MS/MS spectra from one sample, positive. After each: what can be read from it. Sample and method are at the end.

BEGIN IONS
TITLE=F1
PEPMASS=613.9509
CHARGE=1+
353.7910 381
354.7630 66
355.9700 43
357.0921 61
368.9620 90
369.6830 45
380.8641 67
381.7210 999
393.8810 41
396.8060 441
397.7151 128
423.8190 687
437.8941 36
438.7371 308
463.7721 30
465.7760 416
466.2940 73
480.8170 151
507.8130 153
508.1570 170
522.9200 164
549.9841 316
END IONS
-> Likely inorganic or metal-containing ion. RT = 3354 s

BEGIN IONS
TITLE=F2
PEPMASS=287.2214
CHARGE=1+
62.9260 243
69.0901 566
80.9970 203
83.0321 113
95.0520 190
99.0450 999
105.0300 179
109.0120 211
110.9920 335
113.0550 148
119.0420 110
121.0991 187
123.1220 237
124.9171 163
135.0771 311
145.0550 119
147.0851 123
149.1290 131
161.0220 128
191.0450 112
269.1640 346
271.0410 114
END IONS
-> Tentative composition C16H31O4+. A better scan would help confirm this. Much of the strong signal is not assigned to this ion. RT = 3354 s

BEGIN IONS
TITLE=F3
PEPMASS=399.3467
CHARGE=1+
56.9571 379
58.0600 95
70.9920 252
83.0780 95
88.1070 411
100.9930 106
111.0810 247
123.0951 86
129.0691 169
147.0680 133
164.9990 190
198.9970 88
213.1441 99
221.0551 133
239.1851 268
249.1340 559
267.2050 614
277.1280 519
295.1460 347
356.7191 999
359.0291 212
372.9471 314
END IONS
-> Tentative composition C24H47O4+. Much of the strong signal is not assigned to this ion. RT = 3354 s

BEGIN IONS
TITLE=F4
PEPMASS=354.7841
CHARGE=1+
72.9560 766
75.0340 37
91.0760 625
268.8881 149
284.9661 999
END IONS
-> Likely inorganic or metal-containing ion. RT = 3354 s

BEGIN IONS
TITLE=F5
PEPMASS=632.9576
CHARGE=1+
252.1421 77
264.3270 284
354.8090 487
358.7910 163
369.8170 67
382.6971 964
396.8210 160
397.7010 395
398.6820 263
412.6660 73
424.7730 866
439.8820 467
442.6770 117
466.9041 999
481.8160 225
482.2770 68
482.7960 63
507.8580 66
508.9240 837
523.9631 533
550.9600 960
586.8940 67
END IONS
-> Likely inorganic or metal-containing ion. RT = 3356 s

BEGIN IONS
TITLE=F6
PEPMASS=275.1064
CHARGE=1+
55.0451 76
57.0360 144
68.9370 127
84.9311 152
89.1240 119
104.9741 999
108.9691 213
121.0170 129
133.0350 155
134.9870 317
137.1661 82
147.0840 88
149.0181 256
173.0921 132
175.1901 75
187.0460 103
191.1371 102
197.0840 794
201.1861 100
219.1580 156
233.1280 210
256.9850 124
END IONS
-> Unassigned. RT = 3356 s

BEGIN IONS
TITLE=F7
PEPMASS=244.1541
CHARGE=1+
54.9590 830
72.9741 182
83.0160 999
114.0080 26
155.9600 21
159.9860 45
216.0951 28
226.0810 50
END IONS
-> Ion formula C12H22NO4+; adduct and structure open. A better scan would help confirm this. Much of the strong signal is not assigned to this ion. RT = 3356 s

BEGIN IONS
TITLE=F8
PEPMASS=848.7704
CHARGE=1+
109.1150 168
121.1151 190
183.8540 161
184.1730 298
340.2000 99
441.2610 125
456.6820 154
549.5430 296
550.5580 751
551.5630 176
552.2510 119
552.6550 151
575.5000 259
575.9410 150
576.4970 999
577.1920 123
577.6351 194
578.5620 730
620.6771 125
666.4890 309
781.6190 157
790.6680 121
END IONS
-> Tentative composition C53H102NO6+. RT = 3356 s

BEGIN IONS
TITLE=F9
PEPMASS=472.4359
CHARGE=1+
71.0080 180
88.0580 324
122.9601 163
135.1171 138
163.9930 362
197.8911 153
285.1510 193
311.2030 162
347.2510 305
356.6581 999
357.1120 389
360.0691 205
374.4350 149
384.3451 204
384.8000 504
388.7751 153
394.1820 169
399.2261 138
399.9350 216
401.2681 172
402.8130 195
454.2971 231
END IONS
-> Tentative composition C28H58NO4+. Much of the strong signal is not assigned to this ion. RT = 3357 s

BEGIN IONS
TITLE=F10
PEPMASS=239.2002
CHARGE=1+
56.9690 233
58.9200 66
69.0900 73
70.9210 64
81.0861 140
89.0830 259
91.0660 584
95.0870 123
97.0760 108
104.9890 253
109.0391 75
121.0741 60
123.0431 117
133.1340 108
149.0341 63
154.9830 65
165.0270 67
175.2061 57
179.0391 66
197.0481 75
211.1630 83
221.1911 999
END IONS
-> Tentative composition C15H27O2+. RT = 3357 s

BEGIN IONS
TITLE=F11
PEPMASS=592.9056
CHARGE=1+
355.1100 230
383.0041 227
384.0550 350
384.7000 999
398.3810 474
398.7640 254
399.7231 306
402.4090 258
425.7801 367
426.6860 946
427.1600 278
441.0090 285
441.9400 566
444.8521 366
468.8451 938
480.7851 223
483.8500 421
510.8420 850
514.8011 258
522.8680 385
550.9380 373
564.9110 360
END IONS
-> Likely inorganic or metal-containing ion. RT = 3357 s

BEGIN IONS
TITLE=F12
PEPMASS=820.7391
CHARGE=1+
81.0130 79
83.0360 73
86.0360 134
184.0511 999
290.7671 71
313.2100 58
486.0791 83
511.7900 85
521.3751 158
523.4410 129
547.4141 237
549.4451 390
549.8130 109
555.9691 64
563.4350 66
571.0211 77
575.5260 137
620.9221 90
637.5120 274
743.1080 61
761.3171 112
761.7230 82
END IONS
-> Tentative composition C51H98NO6+. RT = 3358 s

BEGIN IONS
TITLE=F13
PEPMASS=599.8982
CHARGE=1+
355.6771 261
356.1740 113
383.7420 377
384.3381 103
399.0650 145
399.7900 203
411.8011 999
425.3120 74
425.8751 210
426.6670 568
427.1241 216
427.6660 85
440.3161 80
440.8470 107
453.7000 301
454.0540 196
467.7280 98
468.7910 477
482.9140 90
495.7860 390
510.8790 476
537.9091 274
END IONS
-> Likely inorganic or metal-containing ion. RT = 3358 s

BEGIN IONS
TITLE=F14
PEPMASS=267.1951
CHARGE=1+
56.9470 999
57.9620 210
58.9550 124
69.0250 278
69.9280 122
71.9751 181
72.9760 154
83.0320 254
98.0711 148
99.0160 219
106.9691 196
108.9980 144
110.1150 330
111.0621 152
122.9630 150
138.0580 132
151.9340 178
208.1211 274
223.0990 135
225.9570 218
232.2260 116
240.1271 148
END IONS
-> Precursor loses C3H9N to 208.1211. RT = 3358 s

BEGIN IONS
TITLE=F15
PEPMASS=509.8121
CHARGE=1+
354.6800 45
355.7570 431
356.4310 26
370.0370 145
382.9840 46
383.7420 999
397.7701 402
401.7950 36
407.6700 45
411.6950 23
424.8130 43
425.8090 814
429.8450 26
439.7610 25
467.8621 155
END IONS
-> Likely inorganic or metal-containing ion. RT = 3359 s

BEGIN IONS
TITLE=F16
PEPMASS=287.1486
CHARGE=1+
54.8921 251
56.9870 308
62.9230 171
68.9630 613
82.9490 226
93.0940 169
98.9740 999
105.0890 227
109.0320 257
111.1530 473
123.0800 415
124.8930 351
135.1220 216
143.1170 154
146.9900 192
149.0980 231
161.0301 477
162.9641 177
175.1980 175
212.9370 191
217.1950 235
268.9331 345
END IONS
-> No annotation. RT = 3359 s

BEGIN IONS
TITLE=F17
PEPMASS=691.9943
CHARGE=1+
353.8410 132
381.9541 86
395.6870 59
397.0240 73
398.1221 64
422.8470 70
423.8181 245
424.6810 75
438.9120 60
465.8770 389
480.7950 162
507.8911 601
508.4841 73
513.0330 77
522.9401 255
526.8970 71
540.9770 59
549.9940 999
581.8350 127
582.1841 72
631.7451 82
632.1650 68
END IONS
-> Likely inorganic or metal-containing ion. RT = 3359 s

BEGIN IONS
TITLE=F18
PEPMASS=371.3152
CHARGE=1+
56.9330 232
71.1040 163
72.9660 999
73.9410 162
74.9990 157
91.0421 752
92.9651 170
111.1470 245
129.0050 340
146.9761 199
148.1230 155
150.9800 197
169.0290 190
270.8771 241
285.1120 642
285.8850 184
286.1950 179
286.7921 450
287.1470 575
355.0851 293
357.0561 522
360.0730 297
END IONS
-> Not annotated. RT = 3359 s

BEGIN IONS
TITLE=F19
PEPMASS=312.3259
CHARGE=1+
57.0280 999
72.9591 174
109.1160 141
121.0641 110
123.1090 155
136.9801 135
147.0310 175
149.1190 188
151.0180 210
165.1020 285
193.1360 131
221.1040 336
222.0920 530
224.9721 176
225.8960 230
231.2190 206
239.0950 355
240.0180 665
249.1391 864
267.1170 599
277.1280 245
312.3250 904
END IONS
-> Not annotated. RT = 3360 s

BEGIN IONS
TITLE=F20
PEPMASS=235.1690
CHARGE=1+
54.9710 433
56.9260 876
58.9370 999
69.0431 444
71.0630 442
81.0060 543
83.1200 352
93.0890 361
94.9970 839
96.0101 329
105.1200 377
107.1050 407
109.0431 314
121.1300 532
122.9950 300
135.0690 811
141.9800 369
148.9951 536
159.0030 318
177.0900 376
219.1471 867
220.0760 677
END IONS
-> No annotation. RT = 3360 s

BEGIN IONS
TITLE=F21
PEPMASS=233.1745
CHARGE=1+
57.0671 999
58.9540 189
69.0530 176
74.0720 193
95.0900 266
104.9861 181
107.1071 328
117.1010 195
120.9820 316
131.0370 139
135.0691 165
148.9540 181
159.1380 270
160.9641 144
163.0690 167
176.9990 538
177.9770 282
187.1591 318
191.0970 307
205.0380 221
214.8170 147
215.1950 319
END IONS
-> No annotation. RT = 3360 s

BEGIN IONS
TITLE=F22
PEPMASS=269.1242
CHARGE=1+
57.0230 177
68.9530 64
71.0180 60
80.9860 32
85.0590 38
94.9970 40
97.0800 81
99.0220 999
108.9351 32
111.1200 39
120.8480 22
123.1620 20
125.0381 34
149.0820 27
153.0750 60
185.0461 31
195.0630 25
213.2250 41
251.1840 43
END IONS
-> Ranked ion formulas (unconfirmed): C11H17N4O4+, score 0.09. RT = 3360 s

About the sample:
Species: Homo sapiens
Mass spectrometer: Orbitrap Eclipse
Material: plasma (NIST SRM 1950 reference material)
Method: MS/MS in quadrupole linear ion trap
Dataset: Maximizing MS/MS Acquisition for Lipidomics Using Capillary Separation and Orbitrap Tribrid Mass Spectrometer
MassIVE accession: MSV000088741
